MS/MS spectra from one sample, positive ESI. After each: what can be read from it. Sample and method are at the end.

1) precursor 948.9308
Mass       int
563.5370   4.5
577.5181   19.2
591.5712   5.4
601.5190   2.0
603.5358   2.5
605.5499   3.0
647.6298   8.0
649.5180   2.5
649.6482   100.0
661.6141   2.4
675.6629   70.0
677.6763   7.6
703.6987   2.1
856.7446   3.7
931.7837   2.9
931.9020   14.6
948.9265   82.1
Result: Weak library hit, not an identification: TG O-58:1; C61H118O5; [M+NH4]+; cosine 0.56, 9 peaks. Elutes at 718 s.

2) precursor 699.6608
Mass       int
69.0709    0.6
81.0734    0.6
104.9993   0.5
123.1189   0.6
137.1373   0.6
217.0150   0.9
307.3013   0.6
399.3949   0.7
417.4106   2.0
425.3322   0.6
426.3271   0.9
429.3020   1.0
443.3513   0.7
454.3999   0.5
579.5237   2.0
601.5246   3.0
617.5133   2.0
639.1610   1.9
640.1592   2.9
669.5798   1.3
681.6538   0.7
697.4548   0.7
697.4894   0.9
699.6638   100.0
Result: Precursor loses H2O to 681.6538. Fragments with one fitting formula: 69.0709 C5H9+. Elutes at 701 s.

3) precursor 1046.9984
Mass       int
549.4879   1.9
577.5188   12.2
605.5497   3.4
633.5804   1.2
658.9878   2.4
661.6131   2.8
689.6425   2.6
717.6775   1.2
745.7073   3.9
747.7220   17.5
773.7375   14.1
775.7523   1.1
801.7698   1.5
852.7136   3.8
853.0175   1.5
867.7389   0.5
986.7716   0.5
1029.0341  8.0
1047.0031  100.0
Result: C67H132NO6+; most likely C67H128O6 as [M+NH4]+. No structure assigned. Elutes at 749 s.
Peaks: 577.5188: C37H69O4+; 605.5497: C39H73O4+; 633.5804: C41H77O4+; 661.6131: C43H81O4+; 689.6425: C45H85O4+; 717.6775: C47H89O4+; 745.7073: C49H93O4+; 747.7220: C49H95O4+; 773.7375: C51H97O4+; 775.7523: C51H99O4+; 801.7698: C53H101O4+; 1047.0031: C67H132NO6+ precursor

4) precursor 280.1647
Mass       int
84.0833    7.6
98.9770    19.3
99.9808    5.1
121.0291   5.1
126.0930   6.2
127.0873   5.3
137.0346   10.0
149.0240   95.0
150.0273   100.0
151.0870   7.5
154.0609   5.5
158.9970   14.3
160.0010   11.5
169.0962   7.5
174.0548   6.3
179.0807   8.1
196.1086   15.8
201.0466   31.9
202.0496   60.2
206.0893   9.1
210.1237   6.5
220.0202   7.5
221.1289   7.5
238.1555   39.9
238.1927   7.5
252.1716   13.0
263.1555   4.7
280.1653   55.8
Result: Precursor loses CO to 252.1716, C2H2O to 238.1555. Fragments with one fitting formula: 154.0609 C6H8N3O2+, 127.0873 C6H11N2O+. Elutes at 834 s.

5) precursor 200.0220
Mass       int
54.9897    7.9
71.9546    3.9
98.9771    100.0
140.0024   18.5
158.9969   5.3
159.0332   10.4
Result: Reads as calcium adduct ion (CaC6H10NO4+). Elutes at 777 s.

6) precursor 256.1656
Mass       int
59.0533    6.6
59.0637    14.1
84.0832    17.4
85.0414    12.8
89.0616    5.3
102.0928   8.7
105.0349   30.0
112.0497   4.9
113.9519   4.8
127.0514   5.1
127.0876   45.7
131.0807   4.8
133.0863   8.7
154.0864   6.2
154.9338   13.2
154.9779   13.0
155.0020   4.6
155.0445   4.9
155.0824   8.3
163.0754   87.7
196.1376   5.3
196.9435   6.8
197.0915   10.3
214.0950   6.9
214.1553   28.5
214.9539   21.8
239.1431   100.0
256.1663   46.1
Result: Precursor loses C2H2O to 214.1553. Fragments with one fitting formula: 127.0876 C6H11N2O+. Elutes at 839 s.

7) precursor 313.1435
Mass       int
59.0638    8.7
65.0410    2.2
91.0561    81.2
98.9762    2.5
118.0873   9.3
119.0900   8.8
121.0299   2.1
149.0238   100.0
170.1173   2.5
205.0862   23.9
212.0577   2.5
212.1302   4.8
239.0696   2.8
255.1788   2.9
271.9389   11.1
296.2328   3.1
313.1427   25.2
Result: Tentatively Benzyl butyl phthalate, CCCCOC(=O)c1ccccc1C(=O)OCc1ccccc1 or a related isomer (C19H20O4, [M+H]+). This spectrum alone may not be enough to confirm it. Elutes at 837 s.
Structure candidates for C19H20O4 [M+H]+, most likely first: Benzyl butyl phthalate, CCCCOC(=O)c1ccccc1C(=O)OCc1ccccc1, p=0.51; not listed, p=0.49
Peaks: 149.0238: C8H5O3+; 205.0862: C12H13O3+; 313.1427: C19H21O4+ precursor

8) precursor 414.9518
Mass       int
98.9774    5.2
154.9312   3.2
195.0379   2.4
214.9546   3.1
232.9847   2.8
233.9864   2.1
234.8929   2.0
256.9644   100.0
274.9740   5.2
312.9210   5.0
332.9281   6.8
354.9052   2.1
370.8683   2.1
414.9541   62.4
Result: Reads as inorganic or metal-containing ion. Elutes at 809 s.

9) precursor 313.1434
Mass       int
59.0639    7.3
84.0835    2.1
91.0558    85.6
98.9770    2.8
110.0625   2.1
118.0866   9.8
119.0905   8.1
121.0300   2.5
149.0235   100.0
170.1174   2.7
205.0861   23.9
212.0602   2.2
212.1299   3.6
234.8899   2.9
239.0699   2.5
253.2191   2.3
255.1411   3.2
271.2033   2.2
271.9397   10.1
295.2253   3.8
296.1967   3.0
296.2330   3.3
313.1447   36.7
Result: Ion formula probably C19H21O4+. This spectrum alone may not be enough to confirm it. Elutes at 791 s.
Structure candidates for C19H20O4 [M+H]+, most likely first: Benzyl butyl phthalate, CCCCOC(=O)c1ccccc1C(=O)OCc1ccccc1, p=0.48; not listed, p=0.52
Peaks: 149.0235: C8H5O3+; 205.0861: C12H13O3+; 313.1447: C19H21O4+ precursor

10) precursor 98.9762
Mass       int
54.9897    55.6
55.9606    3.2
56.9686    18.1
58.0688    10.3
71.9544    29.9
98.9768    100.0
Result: Reads as inorganic or metal-containing ion. Elutes at 803 s.

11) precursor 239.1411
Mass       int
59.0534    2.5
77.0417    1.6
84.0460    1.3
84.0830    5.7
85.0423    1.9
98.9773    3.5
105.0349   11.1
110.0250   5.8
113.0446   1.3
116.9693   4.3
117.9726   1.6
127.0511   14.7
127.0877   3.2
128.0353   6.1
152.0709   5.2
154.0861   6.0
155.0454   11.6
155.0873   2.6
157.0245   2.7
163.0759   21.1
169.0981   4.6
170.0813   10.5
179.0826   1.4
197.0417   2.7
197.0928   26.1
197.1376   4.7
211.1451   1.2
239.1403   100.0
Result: Fragments with one fitting formula: 155.0454 C6H7N2O3+, 128.0353 C5H6NO3+, 127.0877 C6H11N2O+. Elutes at 793 s.

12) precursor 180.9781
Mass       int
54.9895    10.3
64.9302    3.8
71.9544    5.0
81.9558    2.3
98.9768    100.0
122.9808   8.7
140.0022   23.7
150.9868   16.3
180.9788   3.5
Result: Reads as inorganic or metal-containing ion. Elutes at 767 s.

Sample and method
Species: Homo sapiens
Sample: method: QTOF positive mode; material: white subcutaneous adipose tissue
Dataset: Metabolomics Workbench ST000662 - GNPS - Lipidomics of hormone-sensitive lipase variants
